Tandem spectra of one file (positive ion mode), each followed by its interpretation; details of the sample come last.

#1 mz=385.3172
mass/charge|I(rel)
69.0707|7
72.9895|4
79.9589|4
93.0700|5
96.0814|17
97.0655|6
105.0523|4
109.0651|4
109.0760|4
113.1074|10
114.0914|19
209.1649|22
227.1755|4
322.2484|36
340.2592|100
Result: Not annotated. Observed at 297 s.

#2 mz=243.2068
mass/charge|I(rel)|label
57.0709|6|C4H9+ (C9H18N2O2 lost)
58.0659|79|C3H8N+ (C10H19NO2 lost)
60.0744|6|
65.0394|5|C5H5+ (C8H22N2O2 lost)
69.0704|6|C5H9+ (C8H18N2O2 lost)
81.0703|7|C6H9+ (C7H18N2O2 lost)
84.0818|7|C5H10N+ (C8H17NO2 lost)
95.0863|9|C7H11+ (C6H16N2O2 lost)
109.1017|6|C8H13+ (C5H14N2O2 lost)
123.1170|14|C9H15+ (C4H12N2O2 lost)
128.0710|36|C6H10NO2+ (C7H17N lost)
148.0177|7|
170.1172|14|C9H16NO2+ (C4H11N lost)
243.2071|100|precursor
Result: Best ion formula, uncertain: C13H27N2O2+. Confidence 0.66. Observed at 297 s.
Structure candidates for C13H26N2O2 [M+H]+, most likely first: propan-2-yl N-(2,2,6,6-tetramethylpiperidin-4-yl)carbamate, CC(C)OC(=O)NC1CC(C)(C)NC(C)(C)C1 7%; CCCOC(=O)NC1CC(C)(C)NC(C)(C)C1 (in silico) 3%; none of these 90%

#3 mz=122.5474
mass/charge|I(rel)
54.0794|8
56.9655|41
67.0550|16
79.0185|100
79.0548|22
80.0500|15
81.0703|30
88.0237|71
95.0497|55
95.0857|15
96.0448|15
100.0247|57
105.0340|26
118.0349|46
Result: No annotation. Observed at 301 s.

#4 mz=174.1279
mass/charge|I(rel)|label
69.0710|2|C5H9+ (C7H7N lost)
96.9836|2|
118.0654|7|C8H8N+ (C4H8 lost)
128.1080|2|
128.1435|15|
132.0809|21|C9H10N+ (C3H6 lost)
144.0811|3|C10H10N+ (C2H6 lost)
145.0883|4|C10H11N+•
146.0590|2|
151.9383|6|
158.0961|4|C11H12N+ (CH4 lost)
159.1045|4|C11H13N+•
174.1277|100|precursor
Result: [M+H]+ of C12H15N; best candidate, uncertain: 2,2,4-Trimethyl-1,2-dihydroquinoline, CC1=CC(C)(C)Nc2ccccc21. Confidence 0.60. Observed at 308 s.
Structure candidates for C12H15N [M+H]+, most likely first: 2,2,4-Trimethyl-1,2-dihydroquinoline, CC1=CC(C)(C)Nc2ccccc21 60%; 3-(2-methylpropyl)-1H-indole, CC(C)Cc1c[nH]c2ccccc12 4%; none of these 36%

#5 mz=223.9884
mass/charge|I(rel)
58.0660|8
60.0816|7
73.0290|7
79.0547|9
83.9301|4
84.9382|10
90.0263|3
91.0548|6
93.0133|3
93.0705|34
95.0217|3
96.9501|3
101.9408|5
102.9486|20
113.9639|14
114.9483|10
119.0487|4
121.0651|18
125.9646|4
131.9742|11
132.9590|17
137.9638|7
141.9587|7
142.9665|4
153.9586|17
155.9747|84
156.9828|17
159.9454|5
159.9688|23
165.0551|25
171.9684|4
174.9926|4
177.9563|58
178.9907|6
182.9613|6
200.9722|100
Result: Reads as inorganic or metal-containing ion. Confidence 0.80. Observed at 308 s.

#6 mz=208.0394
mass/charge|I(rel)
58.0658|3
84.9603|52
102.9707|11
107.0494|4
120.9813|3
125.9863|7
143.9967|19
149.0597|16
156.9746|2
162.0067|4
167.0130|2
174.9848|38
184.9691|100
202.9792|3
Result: Reads as inorganic or metal-containing ion. Confidence 0.80. Observed at 311 s.

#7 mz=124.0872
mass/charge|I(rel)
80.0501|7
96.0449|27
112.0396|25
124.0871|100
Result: Best ion formula, uncertain: C6H10N3+. This spectrum alone may not be enough to confirm it. Observed at 312 s.

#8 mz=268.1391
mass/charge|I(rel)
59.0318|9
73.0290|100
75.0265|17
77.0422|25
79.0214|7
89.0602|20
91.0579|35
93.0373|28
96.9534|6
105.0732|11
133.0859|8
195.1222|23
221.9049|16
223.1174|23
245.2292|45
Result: Precursor loses CH3NO to 223.1174. Observed at 314 s.

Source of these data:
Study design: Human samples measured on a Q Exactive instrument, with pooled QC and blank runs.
Sample metadata: run type: blank; method: Q Exactive
Dataset: data grenoble-08-06-2020-blabla
